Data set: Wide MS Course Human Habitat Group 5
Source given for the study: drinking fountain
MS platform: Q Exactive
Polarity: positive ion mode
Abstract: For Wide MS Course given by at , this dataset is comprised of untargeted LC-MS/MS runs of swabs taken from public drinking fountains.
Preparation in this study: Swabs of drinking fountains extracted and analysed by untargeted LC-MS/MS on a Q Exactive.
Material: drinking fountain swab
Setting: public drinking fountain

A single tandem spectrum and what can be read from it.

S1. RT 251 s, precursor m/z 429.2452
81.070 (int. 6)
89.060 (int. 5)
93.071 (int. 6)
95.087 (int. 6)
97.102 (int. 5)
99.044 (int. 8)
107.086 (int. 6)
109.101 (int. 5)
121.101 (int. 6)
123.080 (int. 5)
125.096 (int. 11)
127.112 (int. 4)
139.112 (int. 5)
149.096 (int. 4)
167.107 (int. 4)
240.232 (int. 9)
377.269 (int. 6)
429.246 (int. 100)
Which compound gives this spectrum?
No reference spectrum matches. Formula: undetermined. By mass alone: 149.096 C10H13O+, 139.112 C9H15O+, 127.112 C8H15O+, 125.096 C8H13O+, 123.080 C8H11O+, 121.101 C9H13+, 109.101 C8H13+, 107.086 C8H11+, 99.044 C5H7O2+, 97.102 C7H13+, 89.060 C4H9O2+, 81.070 C6H9+. Commonly read as 89.060 (polyethylene glycol unit), though other structures fit.
